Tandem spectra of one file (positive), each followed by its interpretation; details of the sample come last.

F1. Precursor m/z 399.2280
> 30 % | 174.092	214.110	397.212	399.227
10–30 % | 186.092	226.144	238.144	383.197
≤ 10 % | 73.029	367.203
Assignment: Tentatively Mitragynine, CCC1CN2CCc3c([nH]c4cccc(OC)c34)C2CC1C(=COC)C(=O)OC (C23H30N2O4, [M+H]+). (p = 0.57). Retention 33.8 min.
Candidates for C23H30N2O4 [M+H]+, with the chance of each: Mitragynine, CCC1CN2CCc3c([nH]c4cccc(OC)c34)C2CC1C(=COC)C(=O)OC 0.57; CCC1(C=C(OC)C(=O)OC)CCCN2CCc3c([nH]c4ccc(OC)cc34)C21 0.06; CCC1CN2CCC3(O)C(=Nc4cccc(C)c43)C2CC1C(=COC)C(=O)OC 0.05; CCC1CN2CCc3c([nH]c4cccc(OC)c34)C2CC1C(=CCO)C(=O)OC 0.04; CCC1CN2CCc3c([nH]c4cccc(OC)c34)C2CC1C(=COC)C(=O)CO 0.03; other 0.25
Peak assignments: 73.029: C3H5O2+; 174.092: C11H12NO+; 186.092: C12H12NO+; 214.110: C13H14N2O+•; 226.144: C12H20NO3+ (loss of C11H11NO); 238.144: C13H20NO3+ (loss of C10H11NO); 367.203: C22H27N2O3+ (loss of CH4O); 383.197: C22H27N2O4+ (loss of CH4); 399.227: C23H31N2O4+ (precursor)

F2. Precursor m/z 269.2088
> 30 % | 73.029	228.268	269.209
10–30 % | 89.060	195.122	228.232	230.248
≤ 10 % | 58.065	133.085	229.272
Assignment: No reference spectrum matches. Formula: undetermined. Small ions: 89.060 C4H9O2+, 58.065 C3H8N+. Retention 33.8 min.

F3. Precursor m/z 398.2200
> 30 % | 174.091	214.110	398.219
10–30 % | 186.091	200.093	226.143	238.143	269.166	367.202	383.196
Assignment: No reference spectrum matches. Formula: undetermined. Retention 33.8 min.

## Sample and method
Sample origin: Mitragyna speciosa
MS platform: Q Exactive Plus
Strain: red vein
Method: positive mode, Q Exactive Plus
Material: leaf
Project: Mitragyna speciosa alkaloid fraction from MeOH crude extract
Tags: Natural Product
